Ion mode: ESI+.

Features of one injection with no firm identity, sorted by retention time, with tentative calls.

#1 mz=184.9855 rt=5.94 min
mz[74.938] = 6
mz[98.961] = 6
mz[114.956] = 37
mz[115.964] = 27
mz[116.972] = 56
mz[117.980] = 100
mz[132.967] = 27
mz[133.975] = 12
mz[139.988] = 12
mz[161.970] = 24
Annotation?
Likely inorganic or metal-containing ion.

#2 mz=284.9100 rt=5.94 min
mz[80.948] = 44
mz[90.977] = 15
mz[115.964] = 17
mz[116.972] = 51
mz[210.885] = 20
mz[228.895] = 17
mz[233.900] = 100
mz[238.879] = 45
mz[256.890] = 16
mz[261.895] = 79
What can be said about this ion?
Likely inorganic or metal-containing ion.

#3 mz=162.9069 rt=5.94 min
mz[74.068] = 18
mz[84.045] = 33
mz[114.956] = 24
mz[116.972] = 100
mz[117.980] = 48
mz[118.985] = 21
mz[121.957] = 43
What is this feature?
Likely inorganic or metal-containing ion.

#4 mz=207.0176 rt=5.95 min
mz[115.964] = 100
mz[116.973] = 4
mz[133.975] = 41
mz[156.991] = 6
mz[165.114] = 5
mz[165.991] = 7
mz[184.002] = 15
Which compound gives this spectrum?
Likely inorganic or metal-containing ion. This scan alone may not settle the call.

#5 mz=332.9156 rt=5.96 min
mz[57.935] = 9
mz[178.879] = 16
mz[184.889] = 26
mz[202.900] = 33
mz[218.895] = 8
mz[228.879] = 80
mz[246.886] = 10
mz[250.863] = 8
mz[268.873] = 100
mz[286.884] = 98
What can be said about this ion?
Likely inorganic or metal-containing ion.

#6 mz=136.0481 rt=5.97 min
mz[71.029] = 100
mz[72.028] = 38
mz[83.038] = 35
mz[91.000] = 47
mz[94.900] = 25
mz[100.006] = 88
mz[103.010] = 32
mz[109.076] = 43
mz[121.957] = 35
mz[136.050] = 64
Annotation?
Ion formula probably C4H7N3NaO+. This ion alone may not settle the call.

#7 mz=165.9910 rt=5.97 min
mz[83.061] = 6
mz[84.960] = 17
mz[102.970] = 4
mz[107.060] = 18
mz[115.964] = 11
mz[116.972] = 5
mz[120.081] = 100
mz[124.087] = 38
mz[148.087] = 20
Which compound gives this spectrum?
No formula scored well. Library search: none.

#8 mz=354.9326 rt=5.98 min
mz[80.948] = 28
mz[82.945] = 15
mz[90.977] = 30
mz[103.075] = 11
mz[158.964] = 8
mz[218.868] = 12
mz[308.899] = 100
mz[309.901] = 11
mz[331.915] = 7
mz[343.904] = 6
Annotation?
Likely inorganic or metal-containing ion. This scan alone may not settle the call.

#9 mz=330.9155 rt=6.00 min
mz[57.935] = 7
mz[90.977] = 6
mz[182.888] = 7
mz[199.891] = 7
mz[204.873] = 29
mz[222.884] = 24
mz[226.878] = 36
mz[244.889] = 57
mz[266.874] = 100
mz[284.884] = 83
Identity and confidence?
Likely inorganic or metal-containing ion.

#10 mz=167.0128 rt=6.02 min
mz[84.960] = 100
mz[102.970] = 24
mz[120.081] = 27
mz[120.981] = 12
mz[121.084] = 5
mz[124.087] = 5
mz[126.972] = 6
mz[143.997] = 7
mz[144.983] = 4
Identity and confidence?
Likely calcium adduct ion: CaC5H7N2O2+.

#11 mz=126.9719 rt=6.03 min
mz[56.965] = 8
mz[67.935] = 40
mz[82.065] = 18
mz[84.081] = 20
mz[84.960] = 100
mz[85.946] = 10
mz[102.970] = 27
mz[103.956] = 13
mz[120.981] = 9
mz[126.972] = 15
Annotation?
Likely inorganic or metal-containing ion.

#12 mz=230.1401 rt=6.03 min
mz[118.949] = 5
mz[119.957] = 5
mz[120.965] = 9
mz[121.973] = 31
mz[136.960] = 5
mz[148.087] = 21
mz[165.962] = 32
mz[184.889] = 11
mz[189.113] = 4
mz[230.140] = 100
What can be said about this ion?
Ion formula probably C12H16N5+. This spectrum alone may not be enough to confirm it.

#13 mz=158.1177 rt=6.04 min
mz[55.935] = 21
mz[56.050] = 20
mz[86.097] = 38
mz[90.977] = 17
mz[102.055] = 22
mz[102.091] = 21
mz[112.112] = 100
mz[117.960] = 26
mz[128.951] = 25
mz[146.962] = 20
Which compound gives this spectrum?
Likely formula C8H15NO2 ([M+H]+, ion C8H16NO2+). Class: Carboxylic acids and derivatives.
Structure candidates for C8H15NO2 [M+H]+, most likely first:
- 2-methyl-4-(2-methylpropyl)-1,3-oxazolidin-5-one, CC(C)CC1NC(C)OC1=O, p=0.07
- 2-(ethenylamino)-4-methylpentanoic acid, C=CNC(CC(C)C)C(=O)O, p=0.05
- not listed, p=0.88
Assigned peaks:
- 56.050: C3H6N+
- 86.097: C5H12N+ (C3H4O2 lost)
- 102.055: C4H8NO2+ (C4H8 lost)
- 102.091: C5H12NO+ (C3H4O lost)
- 112.112: C7H14N+ (CH2O2 lost)

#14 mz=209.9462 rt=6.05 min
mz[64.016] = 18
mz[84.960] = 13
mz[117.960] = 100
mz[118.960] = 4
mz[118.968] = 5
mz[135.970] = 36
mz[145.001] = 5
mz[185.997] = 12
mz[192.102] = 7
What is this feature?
Likely inorganic or metal-containing ion.

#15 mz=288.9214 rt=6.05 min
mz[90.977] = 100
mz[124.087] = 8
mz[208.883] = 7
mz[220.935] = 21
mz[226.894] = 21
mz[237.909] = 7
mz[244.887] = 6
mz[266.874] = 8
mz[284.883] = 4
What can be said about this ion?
Likely inorganic or metal-containing ion.
